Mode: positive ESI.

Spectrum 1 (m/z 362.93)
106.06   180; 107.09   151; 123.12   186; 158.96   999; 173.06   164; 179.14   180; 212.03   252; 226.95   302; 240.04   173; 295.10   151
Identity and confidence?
Likely inorganic or metal-containing ion. This scan alone may not settle the call. Eluted at 11.6 min.

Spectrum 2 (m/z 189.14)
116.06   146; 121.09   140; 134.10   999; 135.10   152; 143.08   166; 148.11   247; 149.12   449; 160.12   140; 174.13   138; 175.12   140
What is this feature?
Ion formula C12H17N2+; adduct and structure open. This scan alone may not settle the call. Eluted at 11.8 min.

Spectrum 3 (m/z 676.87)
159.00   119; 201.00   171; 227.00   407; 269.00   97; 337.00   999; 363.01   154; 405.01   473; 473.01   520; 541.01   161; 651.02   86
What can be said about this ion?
Likely inorganic or metal-containing ion. This scan alone may not settle the call. Eluted at 13.1 min.

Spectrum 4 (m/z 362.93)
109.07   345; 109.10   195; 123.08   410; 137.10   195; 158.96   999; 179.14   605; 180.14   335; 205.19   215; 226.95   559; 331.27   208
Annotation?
Likely inorganic or metal-containing ion. This scan alone may not settle the call. Eluted at 12.1 min.

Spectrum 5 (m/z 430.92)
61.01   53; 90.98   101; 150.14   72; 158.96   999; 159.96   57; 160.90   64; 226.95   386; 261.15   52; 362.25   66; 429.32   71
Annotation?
Likely inorganic or metal-containing ion. Eluted at 12.4 min.

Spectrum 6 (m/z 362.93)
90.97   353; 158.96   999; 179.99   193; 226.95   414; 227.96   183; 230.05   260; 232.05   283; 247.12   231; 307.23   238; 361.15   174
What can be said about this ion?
Likely inorganic or metal-containing ion. This scan alone may not settle the call. Eluted at 12.7 min.

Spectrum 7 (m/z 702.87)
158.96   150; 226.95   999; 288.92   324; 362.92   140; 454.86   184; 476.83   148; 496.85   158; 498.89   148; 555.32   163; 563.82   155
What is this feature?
Likely salt cluster ion: C10H6O16F6Na9+. This scan alone may not settle the call. Eluted at 13.2 min.

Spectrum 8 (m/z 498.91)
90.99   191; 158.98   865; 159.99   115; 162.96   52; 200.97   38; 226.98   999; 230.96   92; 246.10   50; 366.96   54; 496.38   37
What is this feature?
Likely inorganic or metal-containing ion. Eluted at 13.0 min.

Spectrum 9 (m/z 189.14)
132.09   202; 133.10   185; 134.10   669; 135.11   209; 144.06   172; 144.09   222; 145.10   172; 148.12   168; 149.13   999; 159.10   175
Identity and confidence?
Best ion formula, uncertain: C12H17N2+. This scan alone may not settle the call. Eluted at 12.9 min.

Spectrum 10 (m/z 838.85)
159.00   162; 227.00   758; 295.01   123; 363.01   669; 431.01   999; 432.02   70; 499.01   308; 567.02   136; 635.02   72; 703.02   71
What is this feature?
Likely salt cluster ion: C12H12O24Na13+. This scan alone may not settle the call. Eluted at 13.1 min.

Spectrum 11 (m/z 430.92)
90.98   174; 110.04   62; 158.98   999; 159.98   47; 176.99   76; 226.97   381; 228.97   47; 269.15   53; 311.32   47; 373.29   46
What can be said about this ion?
Likely inorganic or metal-containing ion. Eluted at 13.0 min.

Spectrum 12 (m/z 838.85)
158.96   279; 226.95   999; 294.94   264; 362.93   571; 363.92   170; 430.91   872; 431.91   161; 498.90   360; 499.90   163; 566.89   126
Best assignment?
Likely salt cluster ion: C12H12O24Na13+. This scan alone may not settle the call. Eluted at 12.0 min.

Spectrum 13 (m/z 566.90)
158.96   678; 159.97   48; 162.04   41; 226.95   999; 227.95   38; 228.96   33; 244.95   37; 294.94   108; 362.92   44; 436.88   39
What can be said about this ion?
Likely inorganic or metal-containing ion. Eluted at 11.8 min.

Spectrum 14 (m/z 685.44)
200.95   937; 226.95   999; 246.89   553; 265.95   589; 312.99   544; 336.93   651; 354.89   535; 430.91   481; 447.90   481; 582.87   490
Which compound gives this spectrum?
Best ion formula, uncertain: C42H63NaO4P+. Another ion of the same compound would help confirm this. Eluted at 12.0 min.

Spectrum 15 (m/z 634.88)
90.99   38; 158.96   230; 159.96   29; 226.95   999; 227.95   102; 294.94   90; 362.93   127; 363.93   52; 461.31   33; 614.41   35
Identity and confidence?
Likely inorganic or metal-containing ion. Eluted at 12.5 min.

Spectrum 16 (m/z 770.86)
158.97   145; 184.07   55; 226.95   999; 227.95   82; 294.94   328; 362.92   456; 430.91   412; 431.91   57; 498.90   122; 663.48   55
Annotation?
Likely salt cluster ion: C11H7O18F6Na10+. This scan alone may not settle the call. Eluted at 11.8 min.

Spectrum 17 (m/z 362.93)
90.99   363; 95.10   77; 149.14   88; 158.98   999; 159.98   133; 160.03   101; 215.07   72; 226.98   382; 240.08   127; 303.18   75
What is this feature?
Likely inorganic or metal-containing ion. This scan alone may not settle the call. Eluted at 13.1 min.

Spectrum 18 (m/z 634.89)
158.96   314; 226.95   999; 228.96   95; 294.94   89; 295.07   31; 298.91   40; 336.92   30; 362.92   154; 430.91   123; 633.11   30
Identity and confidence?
Likely inorganic or metal-containing ion. Eluted at 11.9 min.

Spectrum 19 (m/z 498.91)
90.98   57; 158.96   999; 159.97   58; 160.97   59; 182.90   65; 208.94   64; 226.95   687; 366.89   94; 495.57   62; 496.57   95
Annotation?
Likely inorganic or metal-containing ion. This scan alone may not settle the call. Eluted at 11.9 min.

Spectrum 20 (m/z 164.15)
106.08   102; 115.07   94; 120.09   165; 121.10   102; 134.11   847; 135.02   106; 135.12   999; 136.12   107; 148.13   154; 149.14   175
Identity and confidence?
Best ion formula, uncertain: C11H18N+. This scan alone may not settle the call. Eluted at 12.6 min.

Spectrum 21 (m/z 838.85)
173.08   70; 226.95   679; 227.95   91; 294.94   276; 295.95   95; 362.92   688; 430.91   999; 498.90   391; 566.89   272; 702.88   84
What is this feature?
Likely salt cluster ion: C12H12O24Na13+. This scan alone may not settle the call. Eluted at 12.5 min.

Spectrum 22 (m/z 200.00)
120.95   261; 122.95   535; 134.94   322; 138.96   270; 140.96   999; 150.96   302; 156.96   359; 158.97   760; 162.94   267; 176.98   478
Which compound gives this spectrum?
Likely inorganic or metal-containing ion. Eluted at 13.6 min.

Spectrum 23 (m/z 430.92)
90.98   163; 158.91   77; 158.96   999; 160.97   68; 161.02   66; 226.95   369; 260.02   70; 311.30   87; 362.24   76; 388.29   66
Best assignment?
Likely inorganic or metal-containing ion. Eluted at 11.9 min.

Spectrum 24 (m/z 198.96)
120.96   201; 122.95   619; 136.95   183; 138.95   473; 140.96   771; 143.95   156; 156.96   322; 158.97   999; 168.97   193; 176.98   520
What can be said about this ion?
Likely inorganic or metal-containing ion. Eluted at 13.5 min.

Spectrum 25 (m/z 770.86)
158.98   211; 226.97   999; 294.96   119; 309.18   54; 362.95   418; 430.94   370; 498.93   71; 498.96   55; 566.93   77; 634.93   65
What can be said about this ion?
Likely salt cluster ion: C11H7O18F6Na10+. This scan alone may not settle the call. Eluted at 12.4 min.

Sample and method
Organism or sample type: Acropora yongei
Instrument: maXis
This injection: extract: 70% methanol; material: coral tissue extract; method: C18 UPLC, positive ESI, maXis Q-TOF
Data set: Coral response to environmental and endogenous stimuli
Tags: coral, bleaching, growth, ontogeny
